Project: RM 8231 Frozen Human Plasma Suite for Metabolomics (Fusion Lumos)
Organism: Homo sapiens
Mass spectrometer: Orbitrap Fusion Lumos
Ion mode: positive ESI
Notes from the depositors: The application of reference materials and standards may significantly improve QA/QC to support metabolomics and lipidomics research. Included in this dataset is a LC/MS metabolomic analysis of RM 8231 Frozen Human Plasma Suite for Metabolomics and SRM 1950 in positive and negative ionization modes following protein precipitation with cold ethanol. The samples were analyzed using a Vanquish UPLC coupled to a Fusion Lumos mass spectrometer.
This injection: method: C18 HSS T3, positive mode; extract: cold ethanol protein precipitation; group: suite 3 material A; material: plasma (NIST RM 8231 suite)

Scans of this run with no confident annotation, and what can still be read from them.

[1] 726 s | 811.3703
110.0705/100 [C5H8N3+];
251.1494/46;
166.0603/30 [C7H8N3O2+];
159.0908/25 [C10H11N2+];
324.1444/24 [C19H20N2O3+•];
234.1230/19 [C14H18O3+•];
296.1496/18 [C18H20N2O2+•];
306.1193/13 [C14H12N9+];
223.1546/11 [C11H19N4O+];
437.2284/10;
86.0957/9 [C5H12N+];
178.1329/8 [C10H16N3+];
83.0597/8 [C4H7N2+];
130.0644/8 [C9H8N+];
316.1282/8 [C17H14N7+];
165.0764/7 [C7H9N4O+];
216.1009/7 [C13H14NO2+];
170.0592/6 [C11H8NO+];
435.1758/6;
169.0750/5 [C11H9N2+];
159.0758/5 [C6H11N2O3+];
246.1071/4;
338.1805/4;
320.1705/4;
195.0870/4 [C8H11N4O2+];
93.0440/4 [C5H5N2+];
224.1173/4;
138.0653/4;
453.1877/3;
70.0646/3;
299.1018/3;
228.0971/3;
368.1229/3;
131.0810/3;
357.1403/2;
279.1228/2
Annotation: Likely formula C37H50N10O11 ([M+H]+, ion C37H51N10O11+). A better scan would help confirm this. Estimated probability 0.80.

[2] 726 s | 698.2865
110.0705/100 [C5H8N3+];
70.0645/86 [C4H8N+];
155.0807/29 [C7H11N2O2+];
324.1452/28 [C19H20N2O3+•];
296.1500/25 [C18H20N2O2+•];
159.0909/21 [C10H11N2+];
86.0957/14 [C5H12N+];
306.1199/13 [C16H14N6O+•];
127.0858/13 [C6H11N2O+];
227.1132/12 [C11H17NO4+•];
83.0597/8 [C4H7N2+];
254.1493/8;
165.0765/8 [C7H9N4O+];
72.0801/7 [C4H10N+];
225.0983/7;
169.0754/6 [C11H9N2+];
213.0860/5;
130.0644/5 [C9H8N+];
435.1774/5;
316.1291/5;
195.0871/5 [C8H11N4O2+];
310.1398/5;
439.1936/5;
170.0596/5 [C11H8NO+];
224.1179/4;
424.2004/4;
251.1285/4;
216.1015/4;
138.0654/4;
253.0938/4;
179.0920/3;
152.0813/3;
209.1028/3;
421.1830/3;
156.0769/3;
93.0440/3
Annotation: Likely formula C31H39N9O10 ([M+H]+, ion C31H40N9O10+). Likely class: Polypeptides. Estimated probability 0.72.

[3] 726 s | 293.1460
293.1456/100 [C13H22N2NaO4+ (precursor)];
169.0574/27 [C5H10N2NaO3+ loss of C8H12O];
152.0308/24 [C5H7NNaO3+ loss of C8H15NO];
151.0467/22 [C5H8N2NaO2+ loss of C8H14O2];
276.1197/21;
123.0520/8 [C4H8N2NaO+ loss of C9H14O3];
149.0221/6 [C8H5O3+ loss of C5H17N2NaO];
147.0909/6 [C9H11N2+ loss of C4H11NaO4];
124.0358/5 [C4H7NNaO2+ loss of C9H15NO2];
105.0696/3 [C8H9+ loss of C5H13N2NaO4];
57.0695/3 [C4H9+];
81.0694/3 [C6H9+];
95.0847/3 [C7H11+ loss of C6H11N2NaO4];
67.0537/2 [C5H7+];
123.0428/2 [C7H7O2+ loss of C6H15N2NaO2];
109.1002/2 [C8H13+ loss of C5H9N2NaO4];
264.9852/2;
248.1259/2;
85.9161/2;
85.9682/2;
199.9255/2
Annotation: Tentatively the lipid FA 8:1 amide of glutamine (C13H22N2O4, [M+Na]+). Estimated probability 0.55.

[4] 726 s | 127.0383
127.0380/100 [C6H7O3+ (precursor)];
98.9834/56;
55.0174/48 [C3H3O+ loss of C3H4O2];
53.0382/32 [C4H5+ loss of C2H2O3];
81.0328/17 [C5H5O+ loss of CH2O2];
71.0485/14 [C4H7O+ loss of C2O2];
62.9285/13;
109.0275/11 [C6H5O2+ loss of H2O];
113.0181/9;
81.0692/8;
57.0330/8 [C3H5O+ loss of C3H2O2];
99.0432/6 [C5H7O2+ loss of CO];
55.0538/5 [C4H7+ loss of C2O3];
79.0535/4;
69.0329/4 [C4H5O+ loss of C2H2O2];
85.0502/3;
85.0276/3 [C4H5O2+ loss of C2H2O];
83.0484/3 [C5H7O+ loss of CO2];
85.0641/2;
95.0483/2;
97.0067/2;
113.0337/2;
78.9967/2;
67.0537/2;
111.0223/2;
83.0121/2;
60.9861/2;
53.0019/2;
84.0435/2;
116.9652/2;
109.0365/1;
56.0490/1;
105.0440/1;
112.9649/1;
116.9945/1;
112.9991/1
Annotation: Composition C6H7O3+; not identified further. Estimated probability 1.00.

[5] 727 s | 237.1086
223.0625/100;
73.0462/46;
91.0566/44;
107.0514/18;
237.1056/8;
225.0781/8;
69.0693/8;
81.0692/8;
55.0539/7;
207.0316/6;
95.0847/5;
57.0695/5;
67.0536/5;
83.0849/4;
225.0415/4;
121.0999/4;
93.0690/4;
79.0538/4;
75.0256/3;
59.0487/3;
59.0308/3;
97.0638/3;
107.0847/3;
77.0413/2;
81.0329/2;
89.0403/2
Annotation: Likely siloxane background ion. Estimated probability 0.95.

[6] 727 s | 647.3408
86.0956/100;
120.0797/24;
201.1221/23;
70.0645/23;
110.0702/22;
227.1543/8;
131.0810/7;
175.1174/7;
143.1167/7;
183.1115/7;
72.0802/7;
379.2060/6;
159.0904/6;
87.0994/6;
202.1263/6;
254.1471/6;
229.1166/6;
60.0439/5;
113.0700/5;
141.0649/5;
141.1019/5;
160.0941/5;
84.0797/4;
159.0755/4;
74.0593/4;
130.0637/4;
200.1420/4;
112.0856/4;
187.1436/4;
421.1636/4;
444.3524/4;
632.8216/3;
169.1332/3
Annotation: Fragments with one fitting formula: 159.0904 C10H11N2+, 143.1167 C7H15N2O+, 141.0649 C6H9N2O2+, 131.0810 C5H11N2O2+, 120.0797 C8H10N+, 113.0700 C5H9N2O+, 110.0702 C5H8N3+, 86.0956 C5H12N+, 72.0802 C4H10N+, 70.0645 C4H8N+, 60.0439 C2H6NO+. No formula scored well. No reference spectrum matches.

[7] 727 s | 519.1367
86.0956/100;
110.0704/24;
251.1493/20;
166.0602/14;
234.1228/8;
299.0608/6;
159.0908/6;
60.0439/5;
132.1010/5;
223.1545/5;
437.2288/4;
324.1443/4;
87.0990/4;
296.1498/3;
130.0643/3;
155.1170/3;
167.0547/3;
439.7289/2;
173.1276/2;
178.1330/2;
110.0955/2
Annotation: Likely siloxane background ion. A better scan would help confirm this. Estimated probability 0.93.

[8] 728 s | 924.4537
110.0704/100 [C5H8N3+];
324.1441/29;
251.1492/29 [C12H19N4O2+];
159.0908/27 [C10H11N2+];
296.1494/23 [C18H20N2O2+•];
166.0602/17 [C7H8N3O2+];
86.0957/16 [C5H12N+];
306.1191/15 [C14H12N9+];
234.1227/13 [C12H16N3O2+];
83.0597/9 [C4H7N2+];
437.2278/8;
223.1542/8 [C11H19N4O+];
316.1280/7 [C17H14N7+];
228.0969/7;
165.0762/7 [C7H9N4O+];
130.0643/7 [C9H8N+];
435.1760/7;
178.1329/7 [C10H16N3+];
170.0593/6 [C11H8NO+];
341.1804/5;
246.1072/5;
216.1008/5 [C13H14NO2+];
93.0439/5 [C5H5N2+];
159.0757/5 [C6H11N2O3+];
195.0867/5 [C8H11N4O2+];
169.0750/5 [C11H9N2+];
453.1869/5;
224.1172/4 [C14H14N3+];
173.1276/4;
403.1598/4;
131.0804/3;
357.1398/3;
254.1490/3;
201.1223/3;
364.2328/3;
138.0655/3
Annotation: Best ion formula, uncertain: C43H62N11O12+. Another ion of the same compound would help confirm this. Estimated probability 0.82.

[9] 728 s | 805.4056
159.0907/100 [C10H11N2+];
86.0957/47 [C5H12N+];
316.1279/32;
216.1006/31 [C13H14NO2+];
130.0642/28 [C9H8N+];
173.1277/21 [C8H17N2O2+];
159.0759/18 [C6H11N2O3+];
146.9806/18;
288.1319/15 [C15H18N3O3+];
170.0588/15 [C11H8NO+];
228.0970/14;
299.1019/14 [C17H11N6+];
368.1222/13;
70.0644/13 [C4H8N+];
403.1574/11;
246.1064/11 [C9H16N3O5+];
120.0799/11 [C8H10N+];
132.0800/10 [C9H10N+];
187.0860/10 [C11H11N2O+];
341.1821/10;
131.0808/9 [C5H11N2O2+];
60.0438/9 [C2H6NO+];
201.1228/9 [C9H17N2O3+];
313.1841/9;
184.0725/8;
271.1070/8;
225.1012/8 [C14H13N2O+];
110.0709/8 [C5H8N3+];
385.1487/8;
340.1313/6 [C23H18NO2+];
339.1324/6;
413.5034/6;
170.0964/6;
245.1869/6;
183.0901/6 [C12H11N2+];
243.1125/5
Annotation: [M+H]+ of C37H56N8O12; a weak lead is CC(C)CC(NC(=O)C(C)NC(=O)C(CO)NC(=O)C(CC(C)C)NC(=O)C(Cc1c[nH]c2ccccc12)NC(=O)C(CCC(=O)O)NC(=O)C(N)CO)C(=O)O or something close to it. Likely class: Polypeptides. Estimated probability 0.51.

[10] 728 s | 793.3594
110.0706/100 [C5H8N3+];
251.1492/89 [C12H19N4O2+];
166.0603/54 [C7H8N3O2+];
234.1228/35 [C12H16N3O2+];
159.0909/23 [C10H11N2+];
223.1545/20 [C11H19N4O+];
437.2272/18;
324.1438/16 [C17H18N5O2+];
296.1493/13 [C16H18N5O+];
178.1331/13 [C10H16N3+];
130.0645/10 [C9H8N+];
306.1190/10 [C14H12N9+];
216.1010/10 [C13H14NO2+];
86.0959/10 [C5H12N+];
170.0592/9 [C11H8NO+];
316.1278/7;
83.0598/7 [C4H7N2+];
165.0764/5 [C7H9N4O+];
320.1703/5;
138.0655/4 [C6H8N3O+];
274.1652/4;
299.1013/4;
93.0442/4;
190.1331/3;
169.0755/3;
195.0870/3;
288.1330/3;
250.1655/3;
435.1765/3;
290.1599/3;
271.1057/3;
225.1014/3;
95.0599/3;
453.1866/3;
141.0651/2;
403.1609/2
Annotation: Best ion formula, uncertain: C37H49N10O10+. Another ion of the same compound would help confirm this. Estimated probability 0.52.

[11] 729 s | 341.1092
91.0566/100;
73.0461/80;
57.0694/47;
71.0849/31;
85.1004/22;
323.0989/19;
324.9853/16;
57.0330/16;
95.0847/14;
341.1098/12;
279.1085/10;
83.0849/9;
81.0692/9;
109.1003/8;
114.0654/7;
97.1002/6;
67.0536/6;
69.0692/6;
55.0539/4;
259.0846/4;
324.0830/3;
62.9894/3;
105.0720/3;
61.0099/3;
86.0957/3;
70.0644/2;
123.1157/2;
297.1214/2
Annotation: Composition C16H18N2NaO5+; not identified further. Another ion of the same compound would help confirm this. Some main peaks are unassigned, so the spectrum may be mixed.

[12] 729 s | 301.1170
85.0276/100 [C4H5O2+];
255.1117/86 [C15H15N2O2+ loss of CH2O2];
86.0310/32;
241.0958/29 [C14H13N2O2+ loss of C2H4O2];
227.1166/25 [C14H15N2O+ loss of C2H2O3];
283.1066/19 [C16H15N2O3+ loss of H2O];
69.0692/14 [C5H9+];
240.0882/13 [C14H12N2O2+•];
60.0802/10 [C3H10N+];
242.1452/8;
140.1138/7;
213.1010/7 [C13H13N2O+ loss of C3H4O3];
212.0937/7;
139.1107/6;
210.0905/5 [C14H12NO+ loss of C2H5NO3];
301.1176/5 [C16H17N2O4+ (precursor)];
112.1192/5;
70.0725/5;
111.1160/4;
226.0724/4;
227.0806/3;
199.1220/3;
238.0834/3;
144.0800/3;
61.0836/3;
55.0539/2;
57.0331/2
Annotation: Likely formula C16H16N2O4 ([M+H]+, ion C16H17N2O4+). Estimated probability 0.73.

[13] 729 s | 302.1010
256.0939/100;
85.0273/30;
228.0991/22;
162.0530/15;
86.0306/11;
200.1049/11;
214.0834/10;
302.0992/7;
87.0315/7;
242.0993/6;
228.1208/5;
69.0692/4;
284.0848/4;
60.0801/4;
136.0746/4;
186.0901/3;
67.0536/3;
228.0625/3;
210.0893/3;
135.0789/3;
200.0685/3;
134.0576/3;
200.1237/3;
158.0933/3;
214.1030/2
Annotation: Composition C16H16NO5+; not identified further.

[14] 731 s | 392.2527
86.0956/100 [C5H12N+];
199.1795/32 [C11H23N2O+ loss of C10H11NO3];
149.0223/18 [C8H5O3+];
150.0257/8;
120.0799/6 [C8H10N+];
227.1747/5 [C12H23N2O2+ loss of C9H11NO2];
166.0855/5 [C9H12NO2+];
279.1688/4;
57.0693/3;
71.0851/2;
89.0589/2
Annotation: [M+H]+ of C21H33N3O4; a weak lead is Leu-Leu-Phe, CC(C)CC(N)C(=O)NC(CC(C)C)C(=O)NC(Cc1ccccc1)C(=O)O or something close to it. Likely class: Polypeptides. Estimated probability 0.52.
Possible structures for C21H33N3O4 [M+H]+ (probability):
- Leu-Leu-Phe, CC(C)CC(N)C(=O)NC(CC(C)C)C(=O)NC(Cc1ccccc1)C(=O)O, p=0.23
- Leu-Ile-Phe, CCC(C)C(NC(=O)C(N)CC(C)C)C(=O)NC(Cc1ccccc1)C(=O)O, p=0.10
- Ile-Leu-Phe, CCC(C)C(N)C(=O)NC(CC(C)C)C(=O)NC(Cc1ccccc1)C(=O)O, p=0.06
- Ile-Ile-Phe, CCC(C)C(N)C(=O)NC(C(=O)NC(Cc1ccccc1)C(=O)O)C(C)CC, p=0.06
- not listed, p=0.55

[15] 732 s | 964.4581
86.0957/100 [C5H12N+];
143.1169/47 [C7H15N2O+];
102.0541/38 [C4H8NO2+];
241.0807/37;
171.1118/36 [C8H15N2O2+];
259.0913/35;
84.0437/32 [C4H6NO+];
276.1330/18 [C14H18N3O3+];
300.1541/18;
242.1489/16 [C11H20N3O3+];
277.1168/15;
243.1327/12;
388.1337/12 [C16H18N7O5+];
225.1222/11 [C11H17N2O3+];
211.1795/9 [C12H23N2O+];
213.0860/9;
187.0702/9 [C7H11N2O4+];
101.0702/9 [C4H9N2O+];
215.1378/9 [C10H19N2O3+];
370.1234/9 [C16H16N7O4+];
231.0960/8 [C9H15N2O5+];
429.1963/8;
411.1858/8 [C19H23N8O3+];
294.1430/8;
195.0753/8 [C9H11N2O3+];
197.1274/8 [C10H17N2O2+];
227.1381/8 [C11H19N2O3+];
131.1170/7 [C6H15N2O+];
166.0853/7 [C9H12NO2+];
120.0799/7 [C8H10N+];
372.1751/7 [C17H22N7O3+];
352.1124/7;
282.1437/6;
354.1653/6 [C17H20N7O2+];
130.0489/6 [C5H8NO3+];
558.2387/6
Annotation: Likely formula C43H65N9O16 ([M+H]+, ion C43H66N9O16+). Estimated probability 0.81.

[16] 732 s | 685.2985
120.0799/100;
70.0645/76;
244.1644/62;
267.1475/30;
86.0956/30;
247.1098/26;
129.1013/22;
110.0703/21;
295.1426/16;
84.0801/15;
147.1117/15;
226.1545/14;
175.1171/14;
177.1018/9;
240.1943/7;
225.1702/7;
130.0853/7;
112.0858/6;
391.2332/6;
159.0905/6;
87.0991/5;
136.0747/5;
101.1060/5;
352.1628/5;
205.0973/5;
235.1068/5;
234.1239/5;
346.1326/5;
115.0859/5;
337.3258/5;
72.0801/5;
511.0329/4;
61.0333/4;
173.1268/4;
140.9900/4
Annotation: Fragments with one fitting formula: 159.0905 C10H11N2+, 147.1117 C6H15N2O2+, 136.0747 C8H10NO+, 130.0853 C6H12NO2+, 129.1013 C6H13N2O+, 120.0799 C8H10N+, 112.0858 C5H10N3+, 110.0703 C5H8N3+, 101.1060 C5H13N2+, 86.0956 C5H12N+, 84.0801 C5H10N+, 70.0645 C4H8N+. No formula scored well. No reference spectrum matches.
